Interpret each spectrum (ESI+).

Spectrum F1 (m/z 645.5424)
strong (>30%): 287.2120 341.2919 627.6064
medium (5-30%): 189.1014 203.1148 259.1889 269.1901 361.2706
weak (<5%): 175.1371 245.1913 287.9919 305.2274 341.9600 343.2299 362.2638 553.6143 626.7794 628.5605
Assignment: Ion formula probably C41H73O5+. This scan alone may not settle the call. Some main peaks are unassigned, so the spectrum may be mixed. Retention time: 58.9 min.

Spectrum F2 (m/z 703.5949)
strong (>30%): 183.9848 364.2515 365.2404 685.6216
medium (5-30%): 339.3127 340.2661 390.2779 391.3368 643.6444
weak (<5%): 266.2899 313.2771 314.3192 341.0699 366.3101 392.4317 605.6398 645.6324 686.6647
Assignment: Ion formula probably C43H79N2O5+. This ion alone may not settle the call. Retention time: 59.0 min.

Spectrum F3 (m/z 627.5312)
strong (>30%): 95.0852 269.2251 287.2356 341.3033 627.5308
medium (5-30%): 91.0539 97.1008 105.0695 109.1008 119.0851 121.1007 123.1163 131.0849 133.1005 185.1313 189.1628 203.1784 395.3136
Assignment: Ion formula probably C41H71O4+. Retention time: 59.1 min.
Peaks: m/z 627.5308 precursor | m/z 395.3136 C24H43O4+ | m/z 341.3033 C21H41O3+ | m/z 287.2356 C20H31O+ | m/z 269.2251 C20H29+ | m/z 203.1784 C15H23+ | m/z 189.1628 C14H21+ | m/z 185.1313 C14H17+ | m/z 133.1005 C10H13+ | m/z 131.0849 C10H11+ | m/z 123.1163 C9H15+ | m/z 121.1007 C9H13+ | m/z 119.0851 C9H11+ | m/z 109.1008 C8H13+ | m/z 105.0695 C8H9+ | m/z 97.1008 C7H13+ | m/z 95.0852 C7H11+ | m/z 91.0539 C7H7+

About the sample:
Sample origin: Mus musculus
MS platform: LTQ Orbitrap Velos
This injection: material: lung; time: 1 days; method: lipidomics LC-MS/MS positive mode, LTQ Orbitrap Velos; treatment: mock infection (PBS)
Study: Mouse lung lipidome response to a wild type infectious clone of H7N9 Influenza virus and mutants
